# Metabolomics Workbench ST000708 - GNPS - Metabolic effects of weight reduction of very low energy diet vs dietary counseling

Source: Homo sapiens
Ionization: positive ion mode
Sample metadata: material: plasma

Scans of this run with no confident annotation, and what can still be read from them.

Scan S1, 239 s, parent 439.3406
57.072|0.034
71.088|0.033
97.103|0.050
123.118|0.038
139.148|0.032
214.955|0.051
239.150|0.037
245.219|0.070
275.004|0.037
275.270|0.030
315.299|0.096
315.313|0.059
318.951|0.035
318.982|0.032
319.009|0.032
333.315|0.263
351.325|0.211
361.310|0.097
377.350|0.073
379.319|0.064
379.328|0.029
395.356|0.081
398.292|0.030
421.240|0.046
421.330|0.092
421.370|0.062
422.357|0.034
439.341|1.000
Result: Best ion formula, uncertain: C26H47O5+.

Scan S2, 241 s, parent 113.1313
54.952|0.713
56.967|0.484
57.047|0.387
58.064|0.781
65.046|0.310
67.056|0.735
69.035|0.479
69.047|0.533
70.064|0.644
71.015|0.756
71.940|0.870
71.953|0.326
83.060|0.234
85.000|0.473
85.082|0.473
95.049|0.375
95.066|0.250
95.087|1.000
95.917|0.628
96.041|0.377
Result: No annotation.

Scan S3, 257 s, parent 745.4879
163.111|0.038 C11H15O+
219.174|0.873 C15H23O+
672.397|0.029
728.462|0.121 C44H62N3O6+ (NH3 lost)
745.487|1.000 C44H65N4O6+ (precursor)
Result: Tentatively CC(C)(C)c1cc(Cn2c(=O)n(Cc3cc(C(C)(C)C)c(O)c(C(C)(C)C)c3)c(=O)n(Cc3cc(C(C)(C)C)c(O)c(C(C)(C)C)c3)c2=O)ccc1O (C44H61N3O6, [M+NH4]+).
Structure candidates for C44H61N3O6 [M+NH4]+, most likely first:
- 0.67 CC(C)(C)c1cc(Cn2c(=O)n(Cc3cc(C(C)(C)C)c(O)c(C(C)(C)C)c3)c(=O)n(Cc3cc(C(C)(C)C)c(O)c(C(C)(C)C)c3)c2=O)ccc1O
- 0.33 something else

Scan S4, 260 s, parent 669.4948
464.447|0.011
486.427|0.213
610.420|0.304 C32H62NNaO6P+ (C3H9N lost)
669.494|1.000 C35H71N2NaO6P+ (precursor)
Result: Tentatively the lipid SM 30:1;O2 (C35H71N2O6P, [M+Na]+).

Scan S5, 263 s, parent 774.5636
184.073|0.202 C5H15NO4P+
756.551|1.000 C42H79NO8P+ (H2O lost)
774.562|0.609 C42H81NO9P+ (precursor)
Result: Probably PC 34:2;O, C42H80NO9P, as [M+H]+.

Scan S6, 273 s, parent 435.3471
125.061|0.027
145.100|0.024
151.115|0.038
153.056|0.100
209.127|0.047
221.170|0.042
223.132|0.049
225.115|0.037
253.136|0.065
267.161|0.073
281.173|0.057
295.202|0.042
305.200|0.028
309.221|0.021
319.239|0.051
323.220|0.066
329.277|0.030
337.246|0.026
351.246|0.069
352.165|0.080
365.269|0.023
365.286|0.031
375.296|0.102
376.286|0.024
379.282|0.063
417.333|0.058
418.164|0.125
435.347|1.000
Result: Best ion formula, uncertain: C27H47O4+. This scan alone may not settle the call.

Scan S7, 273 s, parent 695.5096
146.989|0.006
512.404|0.018
512.435|0.111
512.456|0.077
580.525|0.077
580.554|0.034
636.407|0.024
636.439|0.197 C34H64NNaO6P+ (C3H9N lost)
636.478|0.018 C37H67NO5P+ (H6NNaO lost)
677.278|0.009
693.273|0.019
695.506|1.000 C37H73N2NaO6P+ (precursor)
Result: C37H73N2NaO6P+; most likely C37H73N2O6P as [M+Na]+. No structure assigned. Class: Sphingolipids.

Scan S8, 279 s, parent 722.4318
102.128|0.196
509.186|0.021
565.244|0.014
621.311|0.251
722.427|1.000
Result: Small ions: 102.128 C6H16N+. Candidate ion formulas, none certain: C35H64NO14+ (81% of fragment height).

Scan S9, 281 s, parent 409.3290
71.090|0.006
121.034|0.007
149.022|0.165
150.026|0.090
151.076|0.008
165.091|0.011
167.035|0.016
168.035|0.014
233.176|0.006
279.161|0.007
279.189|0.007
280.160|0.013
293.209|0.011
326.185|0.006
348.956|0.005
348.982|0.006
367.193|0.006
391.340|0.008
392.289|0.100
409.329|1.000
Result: Best ion formula, uncertain: C23H46NaO4+. This ion alone may not settle the call.

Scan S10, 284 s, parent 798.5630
184.072|0.248 C9H12O4+•
780.552|0.951 C44H79NO8P+ (H2O lost)
798.565|1.000 C44H81NO9P+ (precursor)
Result: C44H81NO9P+; most likely C44H80NO9P as [M+H]+. No structure assigned. Class: Glycerophospholipids.

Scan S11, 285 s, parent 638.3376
215.142|0.037
223.051|0.081 C11H12O3P+
271.205|0.091 C19H27O+
279.114|0.105
335.176|0.149
397.059|0.038
453.122|0.152 C21H27O7P2+ (C12H27N lost)
509.183|0.394 C25H35O7P2+ (C8H19N lost)
565.246|0.439 C29H43O7P2+ (C4H11N lost)
621.308|1.000 C33H51O7P2+ (NH3 lost)
622.941|0.034
638.334|0.155 C33H54NO7P2+ (precursor)
Result: Best ion formula, uncertain: C33H54NO7P2+.
Structure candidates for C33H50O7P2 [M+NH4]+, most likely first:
- 0.39 CC(C)(C)c1ccc(OP2OCC3(CO2)COP(=O)(Oc2ccc(C(C)(C)C)cc2C(C)(C)C)OC3)c(C(C)(C)C)c1
- 0.61 something else

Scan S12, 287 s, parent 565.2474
159.079|0.016
215.141|0.025
223.051|0.133
241.060|0.017
243.171|0.016
271.206|0.037 C19H27O+
279.115|0.066 C15H20O3P+
297.121|0.015
321.030|0.017
335.174|0.055 C12H33O6P2+
397.054|0.039
453.119|0.164
509.185|0.480 C25H35O7P2+ (C4H8 lost)
565.244|1.000 C29H43O7P2+ (precursor)
Result: Best ion formula, uncertain: C29H43O7P2+.

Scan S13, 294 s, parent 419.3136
57.073|0.078
71.088|0.151
85.102|0.115
127.148|0.115 C9H19+
149.023|0.748 C8H5O3+
167.035|0.029
275.162|0.184
293.175|0.093 C17H25O4+ (C9H18 lost)
419.316|1.000 C26H43O4+ (precursor)
Result: Best ion formula, uncertain: C26H43O4+. This ion alone may not settle the call.

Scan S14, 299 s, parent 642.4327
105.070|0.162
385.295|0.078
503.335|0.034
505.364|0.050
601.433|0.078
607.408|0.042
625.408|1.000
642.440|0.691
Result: Neutral losses: NH3 to 625.408. Small ions: 105.070 C8H9+. Candidate ion formulas, none certain: C38H60NO7+ (89% of fragment height).

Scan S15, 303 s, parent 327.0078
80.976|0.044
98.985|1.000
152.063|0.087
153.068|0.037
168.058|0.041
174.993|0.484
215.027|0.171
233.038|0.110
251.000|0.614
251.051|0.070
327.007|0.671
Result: C9H19Cl3O4P+; most likely C9H18Cl3O4P as [M+H]+. No structure assigned.

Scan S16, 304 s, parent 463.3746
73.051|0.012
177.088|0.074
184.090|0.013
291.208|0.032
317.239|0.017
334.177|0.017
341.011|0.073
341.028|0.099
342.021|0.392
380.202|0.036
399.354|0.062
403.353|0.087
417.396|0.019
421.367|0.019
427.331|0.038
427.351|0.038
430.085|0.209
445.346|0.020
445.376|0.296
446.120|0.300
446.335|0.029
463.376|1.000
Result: Best ion formula, uncertain: C29H51O4+. This scan alone may not settle the call.

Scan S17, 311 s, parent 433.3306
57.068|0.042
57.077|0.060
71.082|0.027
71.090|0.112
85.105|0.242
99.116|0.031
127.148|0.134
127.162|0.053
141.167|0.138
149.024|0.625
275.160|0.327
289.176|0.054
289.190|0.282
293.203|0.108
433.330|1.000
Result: Ion formula C27H45O4+; adduct and structure open. This scan alone may not settle the call.

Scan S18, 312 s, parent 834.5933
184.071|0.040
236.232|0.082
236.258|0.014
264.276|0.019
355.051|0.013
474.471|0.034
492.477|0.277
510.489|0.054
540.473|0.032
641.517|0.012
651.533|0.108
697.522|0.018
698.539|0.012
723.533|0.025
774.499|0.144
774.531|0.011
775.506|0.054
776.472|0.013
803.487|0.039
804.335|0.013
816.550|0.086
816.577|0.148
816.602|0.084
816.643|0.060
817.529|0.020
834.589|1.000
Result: C44H84NO13+; most likely C44H83NO13 as [M+H]+. No structure assigned.

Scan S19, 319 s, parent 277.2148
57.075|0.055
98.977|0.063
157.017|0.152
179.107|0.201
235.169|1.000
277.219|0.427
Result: Neutral losses: C3H6 to 235.169. Candidate ion formulas, none certain: C18H29O2+ (47% of fragment height).
